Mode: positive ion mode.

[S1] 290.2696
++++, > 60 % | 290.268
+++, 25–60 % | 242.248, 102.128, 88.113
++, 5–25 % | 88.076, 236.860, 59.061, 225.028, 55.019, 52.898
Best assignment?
Low-mass fragments fit 102.128 C6H16N+, 88.113 C5H14N+, 88.076 C4H10NO+, 59.061 C2H7N2+, 55.019 C3H3O+. Retention time: 15.4 min.

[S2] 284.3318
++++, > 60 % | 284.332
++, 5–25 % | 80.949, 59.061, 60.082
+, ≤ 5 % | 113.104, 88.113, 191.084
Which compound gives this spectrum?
Composition C19H42N+; not identified further. Retention time: 15.5 min.

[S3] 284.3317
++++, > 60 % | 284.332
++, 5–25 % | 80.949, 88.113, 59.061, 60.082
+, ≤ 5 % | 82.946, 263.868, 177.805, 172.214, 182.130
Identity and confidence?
Composition C19H42N+; not identified further. Retention time: 15.9 min.

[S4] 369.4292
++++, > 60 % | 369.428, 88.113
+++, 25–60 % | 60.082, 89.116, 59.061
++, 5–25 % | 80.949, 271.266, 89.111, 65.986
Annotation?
Low-mass fragments fit 88.113 C5H14N+, 60.082 C3H10N+, 59.061 C2H7N2+. Retention time: 15.9 min.

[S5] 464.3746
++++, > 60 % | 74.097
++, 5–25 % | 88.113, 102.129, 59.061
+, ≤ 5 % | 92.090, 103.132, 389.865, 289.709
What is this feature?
Tentative composition C28H50NO4+. Retention time: 16.1 min.
Fragment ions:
  74.097 C4H12N+
  88.113 C5H14N+
  102.129 C6H16N+

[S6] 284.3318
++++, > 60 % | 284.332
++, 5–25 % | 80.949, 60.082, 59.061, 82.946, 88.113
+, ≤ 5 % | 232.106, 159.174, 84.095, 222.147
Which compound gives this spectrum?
Composition C19H42N+; not identified further. Retention time: 16.6 min.

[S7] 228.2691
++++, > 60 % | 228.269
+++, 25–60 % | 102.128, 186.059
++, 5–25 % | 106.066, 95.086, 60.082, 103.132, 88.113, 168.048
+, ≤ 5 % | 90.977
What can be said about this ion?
Composition C15H34N+; not identified further. Retention time: 16.7 min.

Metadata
Organism or sample type: Homo sapiens
Material: plasma
Method: positive mode (ESI+)
Extract: chloroform/methanol (2:1)
Title: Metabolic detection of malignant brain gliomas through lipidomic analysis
